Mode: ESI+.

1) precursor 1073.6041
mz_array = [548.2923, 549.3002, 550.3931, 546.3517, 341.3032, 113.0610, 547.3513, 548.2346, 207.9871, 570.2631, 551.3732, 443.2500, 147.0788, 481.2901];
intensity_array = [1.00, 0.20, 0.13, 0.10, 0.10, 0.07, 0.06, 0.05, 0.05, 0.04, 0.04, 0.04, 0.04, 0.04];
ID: Tentative composition C48H96N2NaO18P2+. Much of the strong signal is not assigned to this ion. RT = 449 s

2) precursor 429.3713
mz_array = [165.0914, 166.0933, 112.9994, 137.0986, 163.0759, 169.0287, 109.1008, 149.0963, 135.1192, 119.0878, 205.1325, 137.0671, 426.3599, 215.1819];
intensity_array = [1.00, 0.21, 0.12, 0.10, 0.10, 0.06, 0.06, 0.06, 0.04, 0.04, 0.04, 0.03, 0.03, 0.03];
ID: The ion is C29H49O2+. A better scan would help confirm this. RT = 453 s.
Peaks: 109.1008 = C8H13+; 149.0963 = C10H13O+; 163.0759 = C10H11O2+; 165.0914 = C10H13O2+

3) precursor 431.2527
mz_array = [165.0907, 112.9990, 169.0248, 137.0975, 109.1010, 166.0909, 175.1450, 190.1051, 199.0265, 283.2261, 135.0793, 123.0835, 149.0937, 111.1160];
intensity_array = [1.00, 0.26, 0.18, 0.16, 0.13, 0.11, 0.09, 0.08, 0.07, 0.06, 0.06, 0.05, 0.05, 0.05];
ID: Tentative composition C24H35N2O5+. RT = 454 s.
Peaks: 109.1010 = C8H13+; 111.1160 = C8H15+; 112.9990 = C3HN2O3+; 165.0907 = C10H13O2+; 169.0248 = C6H5N2O4+; 175.1450 = C8H19N2O2+; 283.2261 = C17H31O3+ loss of C7H4N2O2

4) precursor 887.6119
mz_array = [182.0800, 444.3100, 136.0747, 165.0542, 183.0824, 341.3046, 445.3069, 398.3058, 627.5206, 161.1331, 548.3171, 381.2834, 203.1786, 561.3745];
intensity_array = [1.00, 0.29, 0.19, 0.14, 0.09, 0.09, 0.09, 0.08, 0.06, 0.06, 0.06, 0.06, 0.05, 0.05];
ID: Tentative composition C54H83N2O8+. RT = 454 s.
Peaks: 136.0747 = C8H10NO+; 161.1331 = C12H17+; 165.0542 = C9H9O3+; 182.0800 = C9H12NO3+; 203.1786 = C15H23+; 341.3046 = C21H41O3+; 381.2834 = C19H41O7+; 398.3058 = C26H40NO2+; 444.3100 = C27H42NO4+; 445.3069 = C26H41N2O4+

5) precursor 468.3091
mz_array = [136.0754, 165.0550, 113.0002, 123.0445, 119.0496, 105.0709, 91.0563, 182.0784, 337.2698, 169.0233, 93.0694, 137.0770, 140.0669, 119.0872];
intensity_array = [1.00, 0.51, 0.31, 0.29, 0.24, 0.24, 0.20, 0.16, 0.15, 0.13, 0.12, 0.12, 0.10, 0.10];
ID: Tentatively the lipid FA 20:4 amide of tyrosine (C29H41NO4, [M+H]+). RT = 455 s.
Peaks: 93.0694 = C7H9+; 105.0709 = C8H9+; 119.0496 = C8H7O+; 123.0445 = C7H7O2+; 136.0754 = C8H10NO+; 165.0550 = C9H9O3+

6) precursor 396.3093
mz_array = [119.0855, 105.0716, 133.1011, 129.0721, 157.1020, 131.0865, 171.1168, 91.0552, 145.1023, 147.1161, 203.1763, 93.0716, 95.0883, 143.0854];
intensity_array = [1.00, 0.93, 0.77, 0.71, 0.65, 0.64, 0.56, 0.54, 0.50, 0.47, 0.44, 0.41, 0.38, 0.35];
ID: Tentatively the lipid MG 20:4 (C23H38O4, [M+NH4]+). RT = 469 s

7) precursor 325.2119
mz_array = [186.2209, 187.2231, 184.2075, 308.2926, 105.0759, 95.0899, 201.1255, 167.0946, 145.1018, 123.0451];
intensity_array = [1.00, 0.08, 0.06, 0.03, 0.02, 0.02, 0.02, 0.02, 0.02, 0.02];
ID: Formula candidates: C17H29N2O4+ 0.13. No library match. RT = 475 s

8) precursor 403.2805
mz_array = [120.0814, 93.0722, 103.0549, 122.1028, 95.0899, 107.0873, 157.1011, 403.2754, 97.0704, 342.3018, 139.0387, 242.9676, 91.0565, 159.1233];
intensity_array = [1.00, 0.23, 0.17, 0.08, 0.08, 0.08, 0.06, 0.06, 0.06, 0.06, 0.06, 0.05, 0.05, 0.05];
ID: Low-mass fragments fit 159.1233 C6H15N4O+, 157.1011 C12H13+, 120.0814 C8H10N+, 103.0549 C8H7+. Commonly read as 120.0814 (phenylalanine immonium), though other structures fit. No confident formula. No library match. RT = 487 s

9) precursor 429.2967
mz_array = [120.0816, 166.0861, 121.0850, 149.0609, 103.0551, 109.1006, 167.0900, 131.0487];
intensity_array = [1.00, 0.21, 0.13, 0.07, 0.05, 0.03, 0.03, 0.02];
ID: Low-mass fragments fit 120.0816 C8H10N+, 103.0551 C8H7+. Commonly read as 120.0816 (phenylalanine immonium), though other structures fit. No confident formula. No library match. RT = 498 s

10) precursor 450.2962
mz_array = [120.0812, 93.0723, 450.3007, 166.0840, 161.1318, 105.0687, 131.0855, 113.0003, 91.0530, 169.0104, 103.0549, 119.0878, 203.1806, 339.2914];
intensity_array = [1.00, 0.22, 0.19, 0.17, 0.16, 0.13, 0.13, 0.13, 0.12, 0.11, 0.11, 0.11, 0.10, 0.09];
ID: Tentatively the lipid FA 20:5 amide of phenylalanine (C29H39NO3, [M+H]+). RT = 500 s.
Peaks: 103.0549 = C8H7+; 120.0812 = C8H10N+; 131.0855 = C10H11+; 161.1318 = C12H17+; 203.1806 = C15H23+; 450.3007 = C29H40NO3+ precursor

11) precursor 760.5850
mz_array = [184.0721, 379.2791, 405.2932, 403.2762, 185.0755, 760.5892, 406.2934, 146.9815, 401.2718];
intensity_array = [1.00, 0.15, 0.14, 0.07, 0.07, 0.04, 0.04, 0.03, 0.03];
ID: Ion C42H83NO8P+, likely [M+H]+ of C42H82NO8P; structure open. RT = 505 s.
Peaks: 184.0721 = C5H15NO4P+; 760.5892 = C42H83NO8P+ precursor

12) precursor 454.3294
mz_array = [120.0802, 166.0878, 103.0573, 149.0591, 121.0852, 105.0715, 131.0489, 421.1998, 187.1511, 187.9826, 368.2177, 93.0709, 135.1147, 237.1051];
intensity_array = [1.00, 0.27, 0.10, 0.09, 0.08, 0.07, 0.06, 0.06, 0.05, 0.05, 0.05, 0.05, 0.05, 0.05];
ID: Low-mass fragments fit 120.0802 C8H10N+. Commonly read as 120.0802 (phenylalanine immonium), though other structures fit. No confident formula. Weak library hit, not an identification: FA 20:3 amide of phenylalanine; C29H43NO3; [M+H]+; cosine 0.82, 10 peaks. RT = 511 s

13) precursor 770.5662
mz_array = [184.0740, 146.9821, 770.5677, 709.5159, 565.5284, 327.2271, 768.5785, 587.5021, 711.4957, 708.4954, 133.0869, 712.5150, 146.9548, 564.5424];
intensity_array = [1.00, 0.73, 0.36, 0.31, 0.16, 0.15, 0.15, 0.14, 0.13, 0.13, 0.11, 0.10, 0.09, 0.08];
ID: Ion C43H81NO8P+, likely [M+H]+ of C43H80NO8P; structure open. Likely class: Glycerophospholipids. RT = 534 s.
Peaks: 184.0740 = C5H15NO4P+; 587.5021 = C38H67O4+ loss of C5H14NO4P; 708.4954 = C40H71NO7P+ loss of C3H10O; 709.5159 = C41H74O7P+ loss of C2H7NO; 711.4957 = C40H72O8P+ loss of C3H9N; 770.5677 = C43H81NO8P+ precursor

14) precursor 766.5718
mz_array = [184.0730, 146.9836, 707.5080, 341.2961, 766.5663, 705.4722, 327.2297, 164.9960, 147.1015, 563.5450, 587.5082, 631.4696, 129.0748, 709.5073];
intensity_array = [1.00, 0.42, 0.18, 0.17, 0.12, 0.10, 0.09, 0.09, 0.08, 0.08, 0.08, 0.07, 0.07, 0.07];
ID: Tentative composition C44H81NO7P+. RT = 535 s.
Peaks: 146.9836 = C4H4O4P+; 147.1015 = C7H15O3+; 184.0730 = C5H15NO4P+; 631.4696 = C35H68O7P+ loss of C9H13N; 766.5663 = C44H81NO7P+ precursor

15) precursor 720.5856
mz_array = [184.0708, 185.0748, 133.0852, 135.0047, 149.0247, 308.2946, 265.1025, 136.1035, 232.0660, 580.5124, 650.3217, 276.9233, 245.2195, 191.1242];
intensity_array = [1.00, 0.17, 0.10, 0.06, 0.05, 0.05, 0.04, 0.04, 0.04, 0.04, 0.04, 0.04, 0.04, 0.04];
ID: The ion is C40H83NO7P+. RT = 545 s

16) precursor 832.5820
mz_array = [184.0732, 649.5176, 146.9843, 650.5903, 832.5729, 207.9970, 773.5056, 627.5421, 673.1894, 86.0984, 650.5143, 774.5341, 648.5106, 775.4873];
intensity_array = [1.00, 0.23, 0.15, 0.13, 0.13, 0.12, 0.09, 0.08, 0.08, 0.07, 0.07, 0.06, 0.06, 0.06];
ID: Ion C48H83NO8P+, likely [M+H]+ of C48H82NO8P; structure open. Likely class: Glycerophospholipids. RT = 566 s.
Peaks: 146.9843 = C4H4O4P+; 184.0732 = C5H15NO4P+

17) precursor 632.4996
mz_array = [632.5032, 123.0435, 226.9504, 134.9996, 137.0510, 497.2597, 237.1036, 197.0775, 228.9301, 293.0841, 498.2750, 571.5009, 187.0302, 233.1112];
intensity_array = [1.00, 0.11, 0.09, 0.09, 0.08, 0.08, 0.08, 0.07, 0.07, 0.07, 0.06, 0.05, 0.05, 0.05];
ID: Tentative composition C40H67NNaO3+. This ion alone may not settle the call. RT = 638 s

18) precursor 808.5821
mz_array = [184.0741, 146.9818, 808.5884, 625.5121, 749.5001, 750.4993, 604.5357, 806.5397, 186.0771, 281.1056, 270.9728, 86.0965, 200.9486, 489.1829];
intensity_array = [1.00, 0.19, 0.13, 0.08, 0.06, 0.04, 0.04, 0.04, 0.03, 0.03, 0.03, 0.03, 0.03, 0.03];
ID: Likely the lipid PC 38:5 (C46H82NO8P, [M+H]+). A better scan would help confirm this. RT = 788 s.
Peaks: 184.0741 = C5H15NO4P+; 808.5884 = C46H83NO8P+ precursor

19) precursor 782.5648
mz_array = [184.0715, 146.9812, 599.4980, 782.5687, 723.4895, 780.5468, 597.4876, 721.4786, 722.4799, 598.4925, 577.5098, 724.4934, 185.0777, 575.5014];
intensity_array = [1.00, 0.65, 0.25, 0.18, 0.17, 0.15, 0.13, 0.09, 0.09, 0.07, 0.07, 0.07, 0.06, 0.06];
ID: Tentative composition C42H82NNaO8P+. RT = 789 s.
Peaks: 146.9812 = C2H5NaO4P+; 723.4895 = C39H73NaO8P+ loss of C3H9N; 782.5687 = C42H82NNaO8P+ precursor

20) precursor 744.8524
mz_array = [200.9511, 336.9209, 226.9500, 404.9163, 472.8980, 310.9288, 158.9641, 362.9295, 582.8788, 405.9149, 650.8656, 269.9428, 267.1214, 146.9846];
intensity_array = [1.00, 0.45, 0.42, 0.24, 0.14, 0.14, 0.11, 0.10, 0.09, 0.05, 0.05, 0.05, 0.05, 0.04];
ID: Likely salt cluster ion: C8H13O22PNa11+. RT = 796 s

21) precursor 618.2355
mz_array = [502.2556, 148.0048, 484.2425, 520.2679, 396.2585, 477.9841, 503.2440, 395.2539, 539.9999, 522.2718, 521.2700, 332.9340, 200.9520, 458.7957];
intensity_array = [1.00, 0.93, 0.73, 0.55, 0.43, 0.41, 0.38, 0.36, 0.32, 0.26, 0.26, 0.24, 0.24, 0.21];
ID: [M+Na]+ of C26H45NO10S2; a weak lead is 3-Sulfocholyltaurine, CC(CCC(=O)NCCS(=O)(=O)O)C1CCC2C3C(O)CC4CC(OS(=O)(=O)O)CCC4(C)C3CC(O)C12C or something close to it. Likely class: Steroids and steroid derivatives. RT = 804 s.
Possible structures for C26H45NO10S2 [M+Na]+ (probability): 3-Sulfocholyltaurine, CC(CCC(=O)NCCS(=O)(=O)O)C1CCC2C3C(O)CC4CC(OS(=O)(=O)O)CCC4(C)C3CC(O)C12C: 0.25; CC(CCC(=O)NCCS(=O)(=O)O)C1CCC2C3C(OS(=O)(=O)O)CC4CC(O)CCC4(C)C3CC(O)C12C: 0.07; other: 0.68
Peaks: 148.0048 = C2H7NNaO3S+; 200.9520 = C3H5O6S2+; 332.9340 = C8H6NaO9S2+; 484.2425 = C21H42NO7S2+ loss of C5H3NaO3; 503.2440 = C23H44NaO6S2+ loss of C3HNO4

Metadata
Species: Mus musculus
Instrument: maXis 4G
Preparation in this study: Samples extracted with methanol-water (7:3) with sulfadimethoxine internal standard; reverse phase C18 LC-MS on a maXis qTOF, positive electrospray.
Sample: material: ileum; extract: methanol-water (7:3); treatment: glycocholic acid gavage
Title: Bile acids gavage experiment
Keywords: bile acids, mice
